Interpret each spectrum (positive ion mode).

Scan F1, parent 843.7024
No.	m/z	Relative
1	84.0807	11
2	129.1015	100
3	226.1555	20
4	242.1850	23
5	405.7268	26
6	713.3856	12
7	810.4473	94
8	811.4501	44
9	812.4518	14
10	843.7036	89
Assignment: By mass alone: 84.0807 C5H10N+. Observed at 3.8 min.

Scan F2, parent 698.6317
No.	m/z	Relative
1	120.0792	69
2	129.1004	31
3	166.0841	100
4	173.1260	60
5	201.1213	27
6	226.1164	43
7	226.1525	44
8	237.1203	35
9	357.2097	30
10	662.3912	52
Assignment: Unknown. Observed at 3.9 min.

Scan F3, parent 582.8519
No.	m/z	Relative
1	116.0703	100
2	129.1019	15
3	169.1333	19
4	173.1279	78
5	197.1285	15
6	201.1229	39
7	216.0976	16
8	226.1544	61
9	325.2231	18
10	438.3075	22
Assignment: By mass alone: 116.0703 C5H10NO2+. Observed at 4.0 min.

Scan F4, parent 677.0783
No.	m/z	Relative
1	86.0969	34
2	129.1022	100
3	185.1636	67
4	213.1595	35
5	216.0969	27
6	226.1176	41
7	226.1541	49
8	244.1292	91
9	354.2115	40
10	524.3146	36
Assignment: By mass alone: 86.0969 C5H12N+. Often a marker: 86.0969 (leucine or isoleucine immonium); isomers are possible. Observed at 4.0 min.

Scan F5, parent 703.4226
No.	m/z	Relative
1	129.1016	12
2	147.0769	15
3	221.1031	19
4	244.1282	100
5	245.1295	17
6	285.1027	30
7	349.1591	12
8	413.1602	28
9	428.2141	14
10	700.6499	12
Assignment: Unassigned. Observed at 4.1 min.

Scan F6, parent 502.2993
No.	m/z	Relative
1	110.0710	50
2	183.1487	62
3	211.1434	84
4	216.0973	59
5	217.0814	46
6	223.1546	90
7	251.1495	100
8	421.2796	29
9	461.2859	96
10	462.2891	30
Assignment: Not annotated. Observed at 4.1 min.

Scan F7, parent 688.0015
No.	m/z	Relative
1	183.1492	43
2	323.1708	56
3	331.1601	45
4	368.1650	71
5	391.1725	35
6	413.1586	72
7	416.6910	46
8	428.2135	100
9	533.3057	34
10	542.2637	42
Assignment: No confident match or formula. Observed at 4.1 min.

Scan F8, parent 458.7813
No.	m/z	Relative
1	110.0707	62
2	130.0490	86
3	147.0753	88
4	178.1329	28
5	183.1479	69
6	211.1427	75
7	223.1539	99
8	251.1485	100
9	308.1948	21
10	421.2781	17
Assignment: By mass alone: 147.0753 C5H11N2O3+, 130.0490 C5H8NO3+, 110.0707 C5H8N3+. Often a marker: 110.0707 (histidine immonium); isomers are possible. Observed at 4.2 min.

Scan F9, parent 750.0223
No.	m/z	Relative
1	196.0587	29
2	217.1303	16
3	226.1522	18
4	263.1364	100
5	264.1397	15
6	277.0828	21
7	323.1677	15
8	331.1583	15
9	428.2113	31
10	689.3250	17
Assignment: Unassigned. Observed at 4.2 min.

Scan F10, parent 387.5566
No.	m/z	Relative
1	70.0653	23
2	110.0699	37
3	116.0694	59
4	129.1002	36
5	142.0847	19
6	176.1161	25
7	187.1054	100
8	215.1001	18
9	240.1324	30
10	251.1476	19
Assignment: By mass alone: 70.0653 C4H8N+. Often a marker: 70.0653 (proline immonium); isomers are possible. Observed at 4.2 min.

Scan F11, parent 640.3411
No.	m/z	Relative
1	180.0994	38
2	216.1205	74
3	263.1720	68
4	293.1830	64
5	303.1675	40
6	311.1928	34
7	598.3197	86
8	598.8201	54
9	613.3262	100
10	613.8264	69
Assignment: Neutral losses: HCN to 613.3262. Observed at 4.2 min.

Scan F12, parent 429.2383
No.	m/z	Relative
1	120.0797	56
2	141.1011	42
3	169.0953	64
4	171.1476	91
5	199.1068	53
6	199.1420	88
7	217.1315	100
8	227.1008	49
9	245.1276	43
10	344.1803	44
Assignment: No annotation. Observed at 4.3 min.

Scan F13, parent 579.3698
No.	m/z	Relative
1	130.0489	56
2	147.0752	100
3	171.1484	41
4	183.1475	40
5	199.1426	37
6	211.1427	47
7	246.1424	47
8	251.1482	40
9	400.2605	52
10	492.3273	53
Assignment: By mass alone: 130.0489 C5H8NO3+. Observed at 4.3 min.

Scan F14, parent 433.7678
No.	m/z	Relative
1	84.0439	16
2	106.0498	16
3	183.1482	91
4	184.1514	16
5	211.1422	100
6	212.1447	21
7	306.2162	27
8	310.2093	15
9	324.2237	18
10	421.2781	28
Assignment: By mass alone: 106.0498 C3H8NO3+, 84.0439 C4H6NO+. Often a marker: 84.0439 (glutamate or glutamine fragment); isomers are possible. Observed at 4.3 min.

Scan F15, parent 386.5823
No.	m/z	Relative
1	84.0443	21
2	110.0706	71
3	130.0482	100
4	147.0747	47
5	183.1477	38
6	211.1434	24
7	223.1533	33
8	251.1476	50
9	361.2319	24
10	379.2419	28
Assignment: By mass alone: 110.0706 C5H8N3+, 84.0443 C4H6NO+. Often a marker: 110.0706 (histidine immonium), 84.0443 (glutamate or glutamine fragment); isomers are possible. Observed at 4.3 min.

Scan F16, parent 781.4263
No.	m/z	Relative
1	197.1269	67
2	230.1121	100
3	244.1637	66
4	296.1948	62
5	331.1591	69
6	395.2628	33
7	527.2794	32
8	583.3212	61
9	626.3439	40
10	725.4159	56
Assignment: Unknown. Observed at 4.3 min.

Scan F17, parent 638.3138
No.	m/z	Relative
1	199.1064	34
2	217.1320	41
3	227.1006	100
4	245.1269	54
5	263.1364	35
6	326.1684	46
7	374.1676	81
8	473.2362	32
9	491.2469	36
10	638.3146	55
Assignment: No confident match or formula. Observed at 4.3 min.

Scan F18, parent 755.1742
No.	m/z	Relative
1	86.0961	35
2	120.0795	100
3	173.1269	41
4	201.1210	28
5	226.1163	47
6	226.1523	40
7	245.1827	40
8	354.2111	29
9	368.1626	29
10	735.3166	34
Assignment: By mass alone: 86.0961 C5H12N+. Often a marker: 86.0961 (leucine or isoleucine immonium); isomers are possible. Observed at 4.3 min.

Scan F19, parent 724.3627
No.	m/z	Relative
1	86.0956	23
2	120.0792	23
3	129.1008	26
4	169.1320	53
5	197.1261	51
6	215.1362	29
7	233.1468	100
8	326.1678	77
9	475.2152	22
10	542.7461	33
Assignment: By mass alone: 86.0956 C5H12N+. Often a marker: 86.0956 (leucine or isoleucine immonium); isomers are possible. Observed at 4.4 min.

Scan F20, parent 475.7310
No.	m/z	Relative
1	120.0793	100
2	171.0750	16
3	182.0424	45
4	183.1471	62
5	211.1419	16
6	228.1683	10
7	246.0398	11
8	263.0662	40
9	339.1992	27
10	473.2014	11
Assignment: No confident match or formula. Observed at 4.4 min.

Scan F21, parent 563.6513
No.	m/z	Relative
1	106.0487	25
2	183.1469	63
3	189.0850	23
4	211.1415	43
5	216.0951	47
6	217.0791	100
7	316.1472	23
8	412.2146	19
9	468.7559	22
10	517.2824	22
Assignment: By mass alone: 106.0487 C3H8NO3+. Observed at 4.4 min.

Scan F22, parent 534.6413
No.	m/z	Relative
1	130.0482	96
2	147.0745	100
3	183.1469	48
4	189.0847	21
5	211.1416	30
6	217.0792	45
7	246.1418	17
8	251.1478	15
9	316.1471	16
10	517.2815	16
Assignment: Unknown. Observed at 4.4 min.

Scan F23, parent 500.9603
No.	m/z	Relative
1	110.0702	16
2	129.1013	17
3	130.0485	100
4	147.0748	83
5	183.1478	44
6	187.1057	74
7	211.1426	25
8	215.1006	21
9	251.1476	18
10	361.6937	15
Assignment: Unassigned. Observed at 4.5 min.

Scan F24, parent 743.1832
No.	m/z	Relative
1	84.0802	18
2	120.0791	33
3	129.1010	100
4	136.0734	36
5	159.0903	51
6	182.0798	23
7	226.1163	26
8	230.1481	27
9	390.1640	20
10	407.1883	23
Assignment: By mass alone: 84.0802 C5H10N+. Often a marker: 84.0802 (lysine or pipecolate immonium); isomers are possible. Observed at 4.5 min.

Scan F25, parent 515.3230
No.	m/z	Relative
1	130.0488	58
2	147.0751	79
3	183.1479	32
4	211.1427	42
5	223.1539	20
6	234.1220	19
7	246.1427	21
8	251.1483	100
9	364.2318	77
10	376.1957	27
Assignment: No confident match or formula. Observed at 4.5 min.

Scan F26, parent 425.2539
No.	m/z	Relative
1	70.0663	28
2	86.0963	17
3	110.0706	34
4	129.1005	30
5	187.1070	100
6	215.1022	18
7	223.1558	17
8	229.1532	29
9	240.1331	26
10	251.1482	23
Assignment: By mass alone: 110.0706 C5H8N3+, 86.0963 C5H12N+. Often a marker: 110.0706 (histidine immonium), 86.0963 (leucine or isoleucine immonium); isomers are possible. Observed at 4.5 min.

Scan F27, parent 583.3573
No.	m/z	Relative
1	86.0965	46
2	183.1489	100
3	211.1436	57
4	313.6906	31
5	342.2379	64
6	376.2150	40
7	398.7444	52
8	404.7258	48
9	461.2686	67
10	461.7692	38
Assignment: By mass alone: 86.0965 C5H12N+. Often a marker: 86.0965 (leucine or isoleucine immonium); isomers are possible. Observed at 4.6 min.

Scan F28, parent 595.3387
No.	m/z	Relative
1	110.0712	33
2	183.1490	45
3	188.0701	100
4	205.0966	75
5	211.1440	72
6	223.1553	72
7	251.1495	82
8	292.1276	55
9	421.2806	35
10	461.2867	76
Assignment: Unassigned. Observed at 4.6 min.

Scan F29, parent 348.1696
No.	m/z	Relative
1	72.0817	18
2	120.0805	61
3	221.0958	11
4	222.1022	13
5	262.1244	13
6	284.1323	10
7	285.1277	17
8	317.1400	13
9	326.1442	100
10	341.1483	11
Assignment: By mass alone: 120.0805 C8H10N+, 72.0817 C4H10N+. Often a marker: 120.0805 (phenylalanine immonium); isomers are possible. Observed at 4.7 min.

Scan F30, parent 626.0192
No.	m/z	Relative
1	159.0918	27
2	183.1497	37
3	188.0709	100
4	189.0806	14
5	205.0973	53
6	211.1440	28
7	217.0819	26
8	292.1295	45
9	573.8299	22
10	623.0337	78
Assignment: No annotation. Observed at 4.7 min.

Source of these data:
Source given for the study: food metagenome
MS platform: maXis
Material: Cheese_sheep_soft
Setting: solid material, frozen
Extract: ethanol-water (19:1)
Method: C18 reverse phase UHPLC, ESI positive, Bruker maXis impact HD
Dataset: GFOP - Food - Beverage - Data set 1
Keywords: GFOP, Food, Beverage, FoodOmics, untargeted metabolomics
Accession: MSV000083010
